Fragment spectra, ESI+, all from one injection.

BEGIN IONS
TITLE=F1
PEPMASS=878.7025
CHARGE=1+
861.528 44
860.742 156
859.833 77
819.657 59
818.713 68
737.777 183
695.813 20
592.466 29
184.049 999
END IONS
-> Tentatively the lipid PC 44:3 (C52H98NO8P, [M+H-H2O]+). (p = 0.51). Elutes at 24.1 min.

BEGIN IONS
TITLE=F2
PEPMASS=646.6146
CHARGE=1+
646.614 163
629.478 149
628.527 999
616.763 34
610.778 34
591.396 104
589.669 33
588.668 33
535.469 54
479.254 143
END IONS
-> Composition C42H80NO3+; not identified further. A better scan would help confirm this. Some main peaks are unassigned, so the spectrum may be mixed. Elutes at 23.8 min.

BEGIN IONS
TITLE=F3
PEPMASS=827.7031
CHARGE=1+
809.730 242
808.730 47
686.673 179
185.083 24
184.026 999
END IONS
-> Ion formula probably C48H96N2O6P+. A better scan would help confirm this. Elutes at 23.9 min.

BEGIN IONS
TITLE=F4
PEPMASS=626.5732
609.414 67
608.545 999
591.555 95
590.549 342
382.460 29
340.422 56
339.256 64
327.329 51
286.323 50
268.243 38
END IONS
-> Composition C38H76NO5+; not identified further. A better scan would help confirm this. Some main peaks are unassigned, so the spectrum may be mixed. Elutes at 23.8 min.

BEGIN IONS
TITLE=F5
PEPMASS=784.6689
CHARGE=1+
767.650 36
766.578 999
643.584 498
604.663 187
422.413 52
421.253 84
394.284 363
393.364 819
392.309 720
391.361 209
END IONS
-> Ion formula probably C46H90NO8+. A better scan would help confirm this. Elutes at 23.7 min.

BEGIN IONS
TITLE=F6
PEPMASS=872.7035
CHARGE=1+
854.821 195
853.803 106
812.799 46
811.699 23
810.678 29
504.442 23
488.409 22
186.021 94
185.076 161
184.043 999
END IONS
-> Ion formula probably C50H97NO8P+. What was isolated is the M+2 isotope of that ion. Elutes at 24.3 min.

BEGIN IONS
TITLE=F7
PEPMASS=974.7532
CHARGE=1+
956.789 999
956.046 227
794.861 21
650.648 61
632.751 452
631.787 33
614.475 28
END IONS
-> Ion formula probably C54H104NO13+. Some main peaks are unassigned, so the spectrum may be mixed. Elutes at 24.2 min.

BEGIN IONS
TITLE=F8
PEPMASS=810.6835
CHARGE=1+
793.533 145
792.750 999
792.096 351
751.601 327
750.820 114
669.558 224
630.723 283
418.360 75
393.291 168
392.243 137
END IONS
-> Ion formula probably C48H92NO8+. Some main peaks are unassigned, so the spectrum may be mixed. Elutes at 23.8 min.

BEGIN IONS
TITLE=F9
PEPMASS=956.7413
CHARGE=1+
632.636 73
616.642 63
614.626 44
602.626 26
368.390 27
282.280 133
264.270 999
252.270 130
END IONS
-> Tentatively the lipid Hex2Cer 42:1;O2 (C54H103NO13, [M+H-H2O]+). (p = 0.67). Elutes at 24.2 min.
Annotated peaks: 632.636 C42H82NO2+; 616.642 C42H82NO+; 614.626 C42H80NO+; 282.280 C18H36NO+; 264.270 C18H34N+; 252.270 C17H34N+

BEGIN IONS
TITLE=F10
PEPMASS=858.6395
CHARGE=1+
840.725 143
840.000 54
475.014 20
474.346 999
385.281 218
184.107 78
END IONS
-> Ion formula probably C51H89NO7P+. Elutes at 23.9 min.

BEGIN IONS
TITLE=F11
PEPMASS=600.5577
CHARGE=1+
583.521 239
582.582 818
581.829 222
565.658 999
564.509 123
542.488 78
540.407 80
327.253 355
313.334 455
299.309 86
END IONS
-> Ion formula probably C36H74NO5+. A better scan would help confirm this. Elutes at 24.0 min.

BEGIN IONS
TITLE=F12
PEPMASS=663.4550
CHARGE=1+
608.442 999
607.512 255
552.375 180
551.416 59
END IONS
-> Composition C42H64O4P+; not identified further. A better scan would help confirm this. Some main peaks are unassigned, so the spectrum may be mixed. Elutes at 23.8 min.

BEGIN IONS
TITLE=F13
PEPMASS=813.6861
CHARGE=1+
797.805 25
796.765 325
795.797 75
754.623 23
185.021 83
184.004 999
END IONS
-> Ion formula probably C47H94N2O6P+. Elutes at 23.8 min.

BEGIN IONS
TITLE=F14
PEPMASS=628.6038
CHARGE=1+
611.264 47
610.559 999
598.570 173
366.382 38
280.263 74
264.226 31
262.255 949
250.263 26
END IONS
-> Ion formula probably C42H78NO2+. Another ion of the same compound would help confirm this. (p = 0.89). Elutes at 23.8 min.
Annotated peaks: 598.570 C41H74O2+•; 262.255 C18H32N+

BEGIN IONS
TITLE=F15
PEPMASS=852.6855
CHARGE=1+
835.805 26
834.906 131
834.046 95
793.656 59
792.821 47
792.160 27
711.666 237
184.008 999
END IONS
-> Ion formula probably C50H95NO7P+. Class: Glycerophospholipids. A better scan would help confirm this. (p = 0.87). Elutes at 24.2 min.
Annotated peaks: 711.666 C48H87O3+

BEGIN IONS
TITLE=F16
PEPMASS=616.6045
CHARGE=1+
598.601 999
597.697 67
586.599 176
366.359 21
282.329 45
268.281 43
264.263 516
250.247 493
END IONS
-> Composition C41H78NO2+; not identified further. A better scan would help confirm this. Elutes at 24.2 min.

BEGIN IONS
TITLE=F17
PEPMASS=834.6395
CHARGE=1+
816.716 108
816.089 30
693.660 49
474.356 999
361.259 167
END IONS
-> Ion formula probably C49H89NO7P+. Elutes at 24.2 min.

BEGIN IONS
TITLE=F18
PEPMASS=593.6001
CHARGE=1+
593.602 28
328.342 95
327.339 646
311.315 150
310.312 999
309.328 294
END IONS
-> Likely CCCCCCCCCCCCCCCCCC(=O)NCCNC(=O)CCCCCCCCCCCCCCCCC or a close isomer (C38H76N2O2, [M+H]+). Class: Fatty Acyls. (p = 0.75). Elutes at 24.1 min.
Structure candidates for C38H76N2O2 [M+H]+, most likely first: CCCCCCCCCCCCCCCCCC(=O)NCCNC(=O)CCCCCCCCCCCCCCCCC, p=0.75; something else, p=0.25
Annotated peaks: 593.602 C38H77N2O2+ precursor; 327.339 C20H43N2O+; 310.312 C20H40NO+; 309.328 C20H41N2+

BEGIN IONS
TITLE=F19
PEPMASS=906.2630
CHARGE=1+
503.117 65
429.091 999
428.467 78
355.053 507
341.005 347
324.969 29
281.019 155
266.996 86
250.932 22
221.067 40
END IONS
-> Reads as siloxane background ion. (p = 0.95). Elutes at 24.3 min.

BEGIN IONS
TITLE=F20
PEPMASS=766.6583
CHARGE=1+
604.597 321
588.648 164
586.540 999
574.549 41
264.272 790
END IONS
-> Ion formula probably C46H88NO7+. Elutes at 23.7 min.

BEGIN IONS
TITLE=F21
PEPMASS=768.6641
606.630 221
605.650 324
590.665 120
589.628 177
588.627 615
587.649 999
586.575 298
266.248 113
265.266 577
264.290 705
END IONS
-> Ion formula probably C46H88NO7+. What was isolated is the M+2 isotope of that ion. Elutes at 23.8 min.

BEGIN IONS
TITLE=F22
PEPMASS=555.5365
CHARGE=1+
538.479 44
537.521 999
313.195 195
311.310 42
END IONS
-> Ion formula probably C35H71O4+. Elutes at 24.4 min.

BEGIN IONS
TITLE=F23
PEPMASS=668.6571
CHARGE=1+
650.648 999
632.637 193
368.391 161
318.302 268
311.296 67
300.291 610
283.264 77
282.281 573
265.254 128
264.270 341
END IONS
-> Tentatively the lipid Cer 42:0;O3 (C42H85NO4, [M+H]+). (p = 0.54). Elutes at 24.1 min.
Annotated peaks: 650.648 C42H84NO3+ (loss of H2O); 632.637 C42H82NO2+ (loss of 2 H2O); 368.391 C24H50NO+; 318.302 C18H40NO3+; 311.296 C20H39O2+; 300.291 C18H38NO2+; 283.264 C18H35O2+; 282.281 C18H36NO+; 265.254 C18H33O+; 264.270 C18H34N+

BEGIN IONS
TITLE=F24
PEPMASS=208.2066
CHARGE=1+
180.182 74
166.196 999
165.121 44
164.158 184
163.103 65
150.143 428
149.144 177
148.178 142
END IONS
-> Ion formula probably C14H26N+. Some main peaks are unassigned, so the spectrum may be mixed. Elutes at 24.1 min.

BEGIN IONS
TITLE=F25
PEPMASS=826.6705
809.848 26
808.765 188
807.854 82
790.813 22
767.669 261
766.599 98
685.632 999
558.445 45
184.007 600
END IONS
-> C48H93NO7P+; most likely C48H92NO7P as [M+H]+. No structure assigned. A better scan would help confirm this. (p = 0.79). Elutes at 24.1 min.
Annotated peaks: 767.669 C47H92O5P+ (loss of CHNO2)

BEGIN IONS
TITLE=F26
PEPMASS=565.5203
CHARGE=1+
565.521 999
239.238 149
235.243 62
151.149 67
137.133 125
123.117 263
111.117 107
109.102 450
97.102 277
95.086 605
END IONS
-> Ion formula probably C36H69O4+. Elutes at 23.8 min.
Annotated peaks: 565.521 C36H69O4+ precursor; 239.238 C16H31O+; 235.243 C17H31+; 151.149 C11H19+; 137.133 C10H17+; 123.117 C9H15+; 111.117 C8H15+; 109.102 C8H13+; 97.102 C7H13+; 95.086 C7H11+

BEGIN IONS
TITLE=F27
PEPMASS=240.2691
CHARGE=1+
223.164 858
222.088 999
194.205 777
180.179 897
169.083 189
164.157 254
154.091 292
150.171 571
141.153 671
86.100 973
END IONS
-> Ion formula probably C16H34N+. Some main peaks are unassigned, so the spectrum may be mixed. Elutes at 24.3 min.

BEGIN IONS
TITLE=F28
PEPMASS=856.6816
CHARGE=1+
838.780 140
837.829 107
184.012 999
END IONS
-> Ion formula probably C49H95NO8P+. Elutes at 23.9 min.

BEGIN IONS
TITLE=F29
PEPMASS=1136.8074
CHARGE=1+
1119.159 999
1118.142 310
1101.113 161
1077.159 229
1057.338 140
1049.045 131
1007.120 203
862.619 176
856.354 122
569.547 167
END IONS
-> Ion formula probably C60H114NO18+. A better scan would help confirm this. Some main peaks are unassigned, so the spectrum may be mixed. Elutes at 23.9 min.

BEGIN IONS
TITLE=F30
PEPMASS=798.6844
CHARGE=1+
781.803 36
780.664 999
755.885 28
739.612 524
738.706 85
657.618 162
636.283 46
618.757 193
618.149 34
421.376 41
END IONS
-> Ion formula probably C47H92NO8+. Elutes at 24.2 min.

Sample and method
Organism: Homo sapiens
Mass spectrometer: LTQ Orbitrap Velos
Material: cells
Time: 24 h
Treatment: mock infection
Strain: HEK293T-ACE2
Dataset: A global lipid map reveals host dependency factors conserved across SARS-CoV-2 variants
